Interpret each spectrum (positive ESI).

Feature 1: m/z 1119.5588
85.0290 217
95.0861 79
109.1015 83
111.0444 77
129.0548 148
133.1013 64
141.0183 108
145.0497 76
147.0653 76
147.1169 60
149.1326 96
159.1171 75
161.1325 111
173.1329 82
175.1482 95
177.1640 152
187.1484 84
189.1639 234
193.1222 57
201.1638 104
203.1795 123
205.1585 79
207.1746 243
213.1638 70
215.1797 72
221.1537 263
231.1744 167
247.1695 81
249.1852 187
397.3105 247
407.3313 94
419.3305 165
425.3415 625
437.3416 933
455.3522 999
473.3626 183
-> Tentatively Lablaboside B, CC1OC(OC2C(OC3C(OC4CCC5(C)C(CCC6(C)C5CC=C5C7CC(C)(C)CCC7(C(=O)OC7OC(CO)C(O)C(O)C7O)CCC56C)C4(C)CO)OC(C(=O)O)C(O)C3O)OC(CO)C(O)C2O)C(O)C(O)C1O or a related isomer (C54H86O24, [M+H]+). Likely class: Prenol lipids. RT = 321 s.
Assigned peaks: 85.0290 = C4H5O2+ | 95.0861 = C7H11+ | 109.1015 = C8H13+ | 111.0444 = C6H7O2+ | 129.0548 = C6H9O3+ | 133.1013 = C10H13+ | 141.0183 = C6H5O4+ | 145.0497 = C6H9O4+ | 147.0653 = C6H11O4+ | 147.1169 = C11H15+ | 149.1326 = C11H17+ | 159.1171 = C12H15+ | 161.1325 = C12H17+ | 173.1329 = C13H17+ | 175.1482 = C13H19+ | 177.1640 = C13H21+ | 187.1484 = C14H19+ | 189.1639 = C14H21+ | 193.1222 = C12H17O2+ | 201.1638 = C15H21+ | 203.1795 = C15H23+ | 205.1585 = C14H21O+ | 207.1746 = C14H23O+ | 213.1638 = C16H21+ | 215.1797 = C16H23+ | 221.1537 = C14H21O2+ | 231.1744 = C16H23O+ | 247.1695 = C16H23O2+ | 249.1852 = C16H25O2+ | 397.3105 = C27H41O2+ | 407.3313 = C29H43O+ | 419.3305 = C30H43O+ | 425.3415 = C29H45O2+ | 437.3416 = C30H45O2+ | 455.3522 = C30H47O3+ | 473.3626 = C30H49O4+

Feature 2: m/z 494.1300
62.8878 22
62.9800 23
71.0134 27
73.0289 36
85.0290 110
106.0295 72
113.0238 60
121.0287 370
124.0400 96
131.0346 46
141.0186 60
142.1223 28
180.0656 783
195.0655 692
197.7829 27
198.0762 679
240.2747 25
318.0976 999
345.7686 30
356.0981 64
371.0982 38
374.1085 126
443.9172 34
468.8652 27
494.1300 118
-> Best ion formula, uncertain: C22H24NO12+. RT = 308 s.
Assigned peaks: 85.0290 = C4H5O2+ | 106.0295 = C6H4NO+ | 113.0238 = C5H5O3+ | 121.0287 = C7H5O2+ | 124.0400 = C6H6NO2+ | 131.0346 = C5H7O4+ | 141.0186 = C6H5O4+ | 180.0656 = C9H10NO3+ | 195.0655 = C10H11O4+ | 198.0762 = C9H12NO4+ | 318.0976 = C16H16NO6+ (C6H8O6 lost) | 356.0981 = C15H18NO9+ (C7H6O3 lost) | 374.1085 = C15H20NO10+ (C7H4O2 lost) | 494.1300 = precursor

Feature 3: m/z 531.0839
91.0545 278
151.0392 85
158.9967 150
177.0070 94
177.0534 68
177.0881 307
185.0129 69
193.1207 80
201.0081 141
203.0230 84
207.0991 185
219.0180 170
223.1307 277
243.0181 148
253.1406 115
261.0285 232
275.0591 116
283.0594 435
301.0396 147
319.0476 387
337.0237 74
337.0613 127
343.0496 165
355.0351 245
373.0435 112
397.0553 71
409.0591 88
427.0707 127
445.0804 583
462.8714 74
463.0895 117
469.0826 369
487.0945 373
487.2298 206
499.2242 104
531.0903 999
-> Mass differences fit CO2 to 487.0945. Low-mass fragments fit 91.0545 C7H7+. Often a marker: 91.0545 (benzyl or tropylium); isomers are possible. RT = 326 s

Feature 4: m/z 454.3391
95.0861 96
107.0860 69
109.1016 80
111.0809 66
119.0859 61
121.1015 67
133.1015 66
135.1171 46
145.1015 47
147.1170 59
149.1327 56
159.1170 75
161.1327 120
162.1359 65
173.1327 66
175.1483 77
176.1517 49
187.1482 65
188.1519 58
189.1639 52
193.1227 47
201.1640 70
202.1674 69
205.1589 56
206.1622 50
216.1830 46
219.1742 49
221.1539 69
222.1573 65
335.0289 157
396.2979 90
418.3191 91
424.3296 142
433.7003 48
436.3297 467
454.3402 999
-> Ion formula C30H45O3+; adduct and structure open. What was isolated is the M+1 isotope of that ion. RT = 319 s

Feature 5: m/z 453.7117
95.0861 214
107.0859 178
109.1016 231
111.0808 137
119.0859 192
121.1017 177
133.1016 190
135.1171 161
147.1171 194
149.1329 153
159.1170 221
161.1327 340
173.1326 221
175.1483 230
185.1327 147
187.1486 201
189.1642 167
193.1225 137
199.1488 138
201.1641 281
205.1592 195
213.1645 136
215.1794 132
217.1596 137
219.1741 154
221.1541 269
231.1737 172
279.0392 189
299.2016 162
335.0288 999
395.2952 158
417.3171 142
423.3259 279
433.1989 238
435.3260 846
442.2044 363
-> Low-mass fragments fit 173.1326 C13H17+, 161.1327 C12H17+, 159.1170 C12H15+, 149.1329 C11H17+, 147.1171 C11H15+, 135.1171 C10H15+, 133.1016 C10H13+, 121.1017 C9H13+, 119.0859 C9H11+, 111.0808 C7H11O+, 109.1016 C8H13+, 107.0859 C8H11+, 95.0861 C7H11+. RT = 320 s

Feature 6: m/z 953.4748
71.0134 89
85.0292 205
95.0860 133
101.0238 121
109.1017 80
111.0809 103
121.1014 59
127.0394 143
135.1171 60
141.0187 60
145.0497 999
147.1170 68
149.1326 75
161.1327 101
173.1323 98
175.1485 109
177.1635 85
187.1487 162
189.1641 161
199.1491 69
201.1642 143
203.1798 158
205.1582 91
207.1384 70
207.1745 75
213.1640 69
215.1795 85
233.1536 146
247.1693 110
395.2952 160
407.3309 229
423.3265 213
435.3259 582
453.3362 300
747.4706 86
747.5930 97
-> Best ion formula, uncertain: C48H73O19+. This ion alone may not settle the call. RT = 309 s.
Assigned peaks: 71.0134 = C3H3O2+ | 85.0292 = C4H5O2+ | 95.0860 = C7H11+ | 101.0238 = C4H5O3+ | 109.1017 = C8H13+ | 111.0809 = C7H11O+ | 121.1014 = C9H13+ | 127.0394 = C6H7O3+ | 135.1171 = C10H15+ | 141.0187 = C6H5O4+ | 145.0497 = C6H9O4+ | 147.1170 = C11H15+ | 149.1326 = C11H17+ | 161.1327 = C12H17+ | 173.1323 = C13H17+ | 175.1485 = C13H19+ | 177.1635 = C13H21+ | 187.1487 = C14H19+ | 189.1641 = C14H21+ | 199.1491 = C15H19+ | 201.1642 = C15H21+ | 203.1798 = C15H23+ | 205.1582 = C14H21O+ | 207.1384 = C13H19O2+ | 207.1745 = C14H23O+ | 213.1640 = C16H21+ | 215.1795 = C16H23+ | 233.1536 = C15H21O2+ | 247.1693 = C16H23O2+ | 395.2952 = C27H39O2+ | 407.3309 = C29H43O+ | 423.3265 = C29H43O2+ | 435.3259 = C30H43O2+ | 453.3362 = C30H45O3+

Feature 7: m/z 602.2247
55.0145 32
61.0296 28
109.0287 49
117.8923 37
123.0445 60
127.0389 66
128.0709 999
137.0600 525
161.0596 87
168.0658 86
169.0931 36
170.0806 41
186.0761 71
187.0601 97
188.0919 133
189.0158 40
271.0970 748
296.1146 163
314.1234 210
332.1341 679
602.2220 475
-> Ranked ion formulas (unconfirmed): C30H36NO12+ 0.33. Low-mass fragments fit 168.0658 C8H10NO3+, 128.0709 C6H10NO2+, 123.0445 C7H7O2+. RT = 311 s

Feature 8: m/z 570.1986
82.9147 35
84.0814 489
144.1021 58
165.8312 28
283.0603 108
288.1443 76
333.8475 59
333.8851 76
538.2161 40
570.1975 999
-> Ranked ion formulas (unconfirmed): C29H32NO11+ 0.14. Low-mass fragments fit 144.1021 C7H14NO2+, 84.0814 C5H10N+. Often a marker: 84.0814 (lysine or pipecolate immonium); isomers are possible. RT = 317 s

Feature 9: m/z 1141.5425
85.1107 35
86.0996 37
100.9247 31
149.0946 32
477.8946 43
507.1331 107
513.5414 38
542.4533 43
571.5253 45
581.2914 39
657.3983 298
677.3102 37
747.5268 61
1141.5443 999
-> Best ion formula, uncertain: C54H86NaO24+. Likely class: Prenol lipids. RT = 322 s.
Assigned peaks: 149.0946 = C8H14NaO+ | 513.5414 = C37H69+ | 1141.5443 = precursor
Structure candidates for C54H86O24 [M+Na]+, most likely first: Lablaboside B, CC1OC(OC2C(OC3C(OC4CCC5(C)C(CCC6(C)C5CC=C5C7CC(C)(C)CCC7(C(=O)OC7OC(CO)C(O)C(O)C7O)CCC56C)C4(C)CO)OC(C(=O)O)C(O)C3O)OC(CO)C(O)C2O)C(O)C(O)C1O (0.15) | COC(=O)C1OC(OC2CCC3(C)C(CCC4(C)C3CC=C3C5CC(C)(C)CCC5(C(=O)OC5OC(CO)C(O)C(O)C5O)CCC34C)C2(C)CO)C(OC2OC(CO)C(O)C(O)C2OC2OCC(O)C(O)C2O)C(O)C1O (0.14) | Calendulaglycoside A, CC1(C)CCC2(C(=O)OC3OC(CO)C(O)C(O)C3O)CCC3(C)C(=CCC4C5(C)CCC(OC6OC(C(=O)O)C(O)C(OC7OC(CO)C(O)C(O)C7O)C6OC6OC(CO)C(O)C(O)C6O)C(C)(C)C5CCC43C)C2C1 (0.07) | CC1OC(OC2C(OC3CCC4(C)C(CCC5(C)C4CC=C4C6CC(C)(C)CCC6(C(=O)O)CCC45C)C3(C)CO)OC(CO)C(OC3OC(CO)C(O)C(O)C3O)C2O)C(O)C(OC2OC(C(=O)O)C(O)C(O)C2O)C1O (in silico) (0.04) | not listed (0.60)

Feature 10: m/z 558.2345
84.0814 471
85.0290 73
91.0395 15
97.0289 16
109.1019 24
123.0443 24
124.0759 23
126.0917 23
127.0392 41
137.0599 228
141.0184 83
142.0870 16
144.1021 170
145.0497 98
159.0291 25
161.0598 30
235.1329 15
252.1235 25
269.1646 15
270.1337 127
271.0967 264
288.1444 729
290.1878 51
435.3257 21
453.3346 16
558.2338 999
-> Ranked ion formulas (unconfirmed): C29H36NO10+ 0.59. Assuming C29H36NO10+: assigned ions: 288.1444 C13H22NO6+, 271.0967 C16H15O4+, 270.1337 C13H20NO5+, 161.0598 C10H9O2+, 145.0497 C6H9O4+, 141.0184 C6H5O4+, 137.0599 C8H9O2+, 127.0392 C6H7O3+, 85.0290 C4H5O2+. RT = 307 s

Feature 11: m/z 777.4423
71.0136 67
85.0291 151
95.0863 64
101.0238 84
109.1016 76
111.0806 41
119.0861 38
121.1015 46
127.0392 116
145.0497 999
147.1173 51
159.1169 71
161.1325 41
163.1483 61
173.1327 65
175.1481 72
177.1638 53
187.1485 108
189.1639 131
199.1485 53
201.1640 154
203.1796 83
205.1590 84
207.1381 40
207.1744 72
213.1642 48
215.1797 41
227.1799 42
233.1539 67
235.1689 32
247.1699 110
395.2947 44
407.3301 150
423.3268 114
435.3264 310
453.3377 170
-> Best ion formula, uncertain: C42H65O13+. RT = 308 s.
Assigned peaks: 71.0136 = C3H3O2+ | 85.0291 = C4H5O2+ | 95.0863 = C7H11+ | 101.0238 = C4H5O3+ | 109.1016 = C8H13+ | 111.0806 = C7H11O+ | 121.1015 = C9H13+ | 127.0392 = C6H7O3+ | 145.0497 = C6H9O4+ | 147.1173 = C11H15+ | 159.1169 = C12H15+ | 161.1325 = C12H17+ | 163.1483 = C12H19+ | 173.1327 = C13H17+ | 175.1481 = C13H19+ | 177.1638 = C13H21+ | 187.1485 = C14H19+ | 189.1639 = C14H21+ | 199.1485 = C15H19+ | 201.1640 = C15H21+ | 203.1796 = C15H23+ | 205.1590 = C14H21O+ | 207.1744 = C14H23O+ | 213.1642 = C16H21+ | 215.1797 = C16H23+ | 227.1799 = C17H23+ | 233.1539 = C15H21O2+ | 247.1699 = C16H23O2+ | 395.2947 = C27H39O2+ | 407.3301 = C29H43O+ | 423.3268 = C29H43O2+ | 435.3264 = C30H43O2+ | 453.3377 = C30H45O3+

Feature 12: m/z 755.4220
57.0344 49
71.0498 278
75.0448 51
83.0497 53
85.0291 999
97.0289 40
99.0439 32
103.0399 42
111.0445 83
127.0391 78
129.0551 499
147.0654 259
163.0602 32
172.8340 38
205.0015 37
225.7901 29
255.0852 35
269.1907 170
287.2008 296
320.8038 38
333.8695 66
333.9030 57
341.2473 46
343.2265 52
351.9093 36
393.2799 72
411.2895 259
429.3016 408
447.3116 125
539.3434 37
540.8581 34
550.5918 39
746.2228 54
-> Tentatively CC1OC(OC2C(OC3CCC4(C)C(=CCC5C4CCC4(C)C5CC5OC6(CCC(CO)CO6)C(C)C54O)C3)OC(CO)C(O)C2O)C(O)C(O)C1O or a related isomer (C39H62O14, [M+H]+). Likely class: Steroids and steroid derivatives. RT = 327 s.
Assigned peaks: 57.0344 = C3H5O+ | 71.0498 = C4H7O+ | 75.0448 = C3H7O2+ | 83.0497 = C5H7O+ | 85.0291 = C4H5O2+ | 97.0289 = C5H5O2+ | 103.0399 = C4H7O3+ | 111.0445 = C6H7O2+ | 127.0391 = C6H7O3+ | 129.0551 = C6H9O3+ | 147.0654 = C6H11O4+ | 269.1907 = C19H25O+ | 287.2008 = C19H27O2+ | 341.2473 = C23H33O2+ | 343.2265 = C22H31O3+ | 393.2799 = C27H37O2+ | 411.2895 = C27H39O3+ | 429.3016 = C27H41O4+ | 447.3116 = C27H43O5+

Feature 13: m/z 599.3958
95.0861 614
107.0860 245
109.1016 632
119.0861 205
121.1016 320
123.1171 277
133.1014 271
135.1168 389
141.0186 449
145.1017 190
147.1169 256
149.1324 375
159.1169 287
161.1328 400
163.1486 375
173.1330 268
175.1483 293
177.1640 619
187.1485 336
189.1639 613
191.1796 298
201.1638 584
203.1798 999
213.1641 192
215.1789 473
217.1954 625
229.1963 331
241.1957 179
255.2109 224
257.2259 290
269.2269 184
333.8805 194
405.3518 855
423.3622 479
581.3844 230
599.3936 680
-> Tentatively soyasapogenol B 3-O-beta-glucuronide, CC1(C)CC(O)C2(C)CCC3(C)C(=CCC4C5(C)CCC(OC6OC(C(=O)O)C(O)C(O)C6O)C(C)(CO)C5CCC43C)C2C1 or a related isomer (C36H58O9, [M+H-2H2O]+). RT = 328 s.
Assigned peaks: 95.0861 = C7H11+ | 107.0860 = C8H11+ | 109.1016 = C8H13+ | 119.0861 = C9H11+ | 121.1016 = C9H13+ | 123.1171 = C9H15+ | 133.1014 = C10H13+ | 135.1168 = C10H15+ | 141.0186 = C6H5O4+ | 145.1017 = C11H13+ | 147.1169 = C11H15+ | 149.1324 = C11H17+ | 159.1169 = C12H15+ | 161.1328 = C12H17+ | 163.1486 = C12H19+ | 173.1330 = C13H17+ | 175.1483 = C13H19+ | 177.1640 = C13H21+ | 187.1485 = C14H19+ | 189.1639 = C14H21+ | 191.1796 = C14H23+ | 201.1638 = C15H21+ | 203.1798 = C15H23+ | 213.1641 = C16H21+ | 215.1789 = C16H23+ | 217.1954 = C16H25+ | 229.1963 = C17H25+ | 241.1957 = C18H25+ | 255.2109 = C19H27+ | 257.2259 = C19H29+ | 269.2269 = C20H29+ | 405.3518 = C30H45+ (C6H10O7 lost) | 423.3622 = C30H47O+ (C6H8O6 lost) | 581.3844 = C36H53O6+ (H2O lost) | 599.3936 = precursor
Structure candidates for C36H58O9 [M+H-2H2O]+, most likely first: soyasapogenol B 3-O-beta-glucuronide, CC1(C)CC(O)C2(C)CCC3(C)C(=CCC4C5(C)CCC(OC6OC(C(=O)O)C(O)C(O)C6O)C(C)(CO)C5CCC43C)C2C1 (0.24) | not listed (0.76)

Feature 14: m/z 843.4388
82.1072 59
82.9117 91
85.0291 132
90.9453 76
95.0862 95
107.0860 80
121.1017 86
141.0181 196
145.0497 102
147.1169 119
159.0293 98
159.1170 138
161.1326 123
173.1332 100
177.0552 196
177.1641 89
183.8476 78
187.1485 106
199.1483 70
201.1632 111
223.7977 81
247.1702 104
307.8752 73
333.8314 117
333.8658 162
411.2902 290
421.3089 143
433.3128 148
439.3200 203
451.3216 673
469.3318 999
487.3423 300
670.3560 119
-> Ion C42H67O17+, likely [M+H]+ of C42H66O17; structure open. RT = 310 s.
Assigned peaks: 85.0291 = C4H5O2+ | 95.0862 = C7H11+ | 107.0860 = C8H11+ | 121.1017 = C9H13+ | 141.0181 = C6H5O4+ | 145.0497 = C6H9O4+ | 147.1169 = C11H15+ | 159.0293 = C6H7O5+ | 159.1170 = C12H15+ | 161.1326 = C12H17+ | 173.1332 = C13H17+ | 177.0552 = C10H9O3+ | 177.1641 = C13H21+ | 187.1485 = C14H19+ | 199.1483 = C15H19+ | 201.1632 = C15H21+ | 247.1702 = C16H23O2+ | 411.2902 = C27H39O3+ | 421.3089 = C29H41O2+ | 433.3128 = C30H41O2+ | 439.3200 = C29H43O3+ | 451.3216 = C30H43O3+ | 469.3318 = C30H45O4+ | 487.3423 = C30H47O5+ | 670.3560 = C34H54O13+•

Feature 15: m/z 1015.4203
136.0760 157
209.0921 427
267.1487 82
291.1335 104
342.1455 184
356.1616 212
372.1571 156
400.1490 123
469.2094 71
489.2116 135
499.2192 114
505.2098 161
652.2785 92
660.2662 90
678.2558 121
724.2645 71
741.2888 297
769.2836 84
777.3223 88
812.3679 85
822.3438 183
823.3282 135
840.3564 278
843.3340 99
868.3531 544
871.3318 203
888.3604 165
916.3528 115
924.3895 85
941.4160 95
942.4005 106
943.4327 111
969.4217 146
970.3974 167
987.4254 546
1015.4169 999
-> Best ion formula, uncertain: C53H59N8O13+. RT = 317 s.
Assigned peaks: 136.0760 = C8H10NO+ | 209.0921 = C10H13N2O3+ | 267.1487 = C17H19N2O+ | 291.1335 = C15H19N2O4+ | 916.3528 = C48H50N7O12+ (C5H9NO lost) | 942.4005 = C51H56N7O11+ (C2H3NO2 lost) | 943.4327 = C51H59N8O10+ (C2O3 lost) | 970.3974 = C52H56N7O12+ (CH3NO lost) | 987.4254 = C52H59N8O12+ (CO lost) | 1015.4169 = precursor

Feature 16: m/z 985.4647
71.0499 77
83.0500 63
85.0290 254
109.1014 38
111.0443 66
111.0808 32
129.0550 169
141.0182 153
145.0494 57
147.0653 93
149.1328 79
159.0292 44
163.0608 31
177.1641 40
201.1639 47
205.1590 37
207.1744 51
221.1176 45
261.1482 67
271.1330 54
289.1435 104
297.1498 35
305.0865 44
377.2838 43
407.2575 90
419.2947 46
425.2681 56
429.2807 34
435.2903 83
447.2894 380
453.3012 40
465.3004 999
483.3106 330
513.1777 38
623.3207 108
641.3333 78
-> Ion C48H73O21+, likely [M+H]+ of C48H72O21; structure open. RT = 308 s.
Assigned peaks: 71.0499 = C4H7O+ | 83.0500 = C5H7O+ | 85.0290 = C4H5O2+ | 111.0443 = C6H7O2+ | 129.0550 = C6H9O3+ | 141.0182 = C6H5O4+ | 145.0494 = C6H9O4+ | 147.0653 = C6H11O4+ | 149.1328 = C11H17+ | 159.0292 = C6H7O5+ | 177.1641 = C13H21+ | 201.1639 = C15H21+ | 207.1744 = C14H23O+ | 221.1176 = C13H17O3+ | 261.1482 = C16H21O3+ | 271.1330 = C17H19O3+ | 289.1435 = C17H21O4+ | 305.0865 = C12H17O9+ | 377.2838 = C27H37O+ | 407.2575 = C27H35O3+ | 419.2947 = C29H39O2+ | 425.2681 = C27H37O4+ | 435.2903 = C29H39O3+ | 447.2894 = C30H39O3+ | 453.3012 = C29H41O4+ | 465.3004 = C30H41O4+ | 483.3106 = C30H43O5+ | 623.3207 = C36H47O9+ | 641.3333 = C36H49O10+

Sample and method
Sample origin: Melilotus officinalis
MS platform: Orbitrap Fusion
Material: stem
Setting: botanical garden, adult live plants
Dataset: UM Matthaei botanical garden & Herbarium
